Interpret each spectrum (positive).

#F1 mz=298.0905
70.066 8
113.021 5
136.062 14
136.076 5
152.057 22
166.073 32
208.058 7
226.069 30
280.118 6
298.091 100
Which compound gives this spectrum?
C11H17NNaO7+; most likely C11H17NO7 as [M+Na]+. No structure assigned. RT = 0.5 min

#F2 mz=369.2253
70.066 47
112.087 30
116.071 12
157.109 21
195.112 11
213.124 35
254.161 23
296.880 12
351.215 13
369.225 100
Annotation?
Likely H-arg-pro-pro-oh sulfate salt, NC(N)=NCCCC(N)C(=O)N1CCCC1C(=O)N1CCCC1C(=O)O or a close isomer (C16H28N6O4, [M+H]+). Class: Polypeptides. Confidence 0.74. RT = 0.3 min.
Chance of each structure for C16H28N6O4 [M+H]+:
  0.74 H-arg-pro-pro-oh sulfate salt, NC(N)=NCCCC(N)C(=O)N1CCCC1C(=O)N1CCCC1C(=O)O
  0.26 none of these
Peak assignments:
  m/z 70.066 C4H8N+
  m/z 112.087 C5H10N3+
  m/z 116.071 C5H10NO2+
  m/z 157.109 C6H13N4O+
  m/z 195.112 C10H15N2O2+
  m/z 213.124 C10H17N2O3+
  m/z 254.161 C11H20N5O2+
  m/z 351.215 C16H27N6O3+ loss of H2O
  m/z 369.225 C16H29N6O4+ (precursor)

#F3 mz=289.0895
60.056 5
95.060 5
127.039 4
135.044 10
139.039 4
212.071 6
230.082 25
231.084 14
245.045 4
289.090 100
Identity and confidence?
Small ions: 139.039 C7H7O3+, 127.039 C6H7O3+, 95.060 C5H7N2+. No confident formula. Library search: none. RT = 0.7 min

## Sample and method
Species: Homo sapiens
Acquired on: Q Exactive
Study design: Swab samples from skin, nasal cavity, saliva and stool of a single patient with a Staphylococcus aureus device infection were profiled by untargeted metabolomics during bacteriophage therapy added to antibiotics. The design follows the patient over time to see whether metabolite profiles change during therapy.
Time: day 19
Method: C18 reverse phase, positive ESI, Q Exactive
Material: saliva swab
Extract: methanol-water (4:1)
Treatment: bacteriophage therapy with antibiotics
Clinical group: Staphylococcus aureus device infection
Title: Bacteriophage
Tags: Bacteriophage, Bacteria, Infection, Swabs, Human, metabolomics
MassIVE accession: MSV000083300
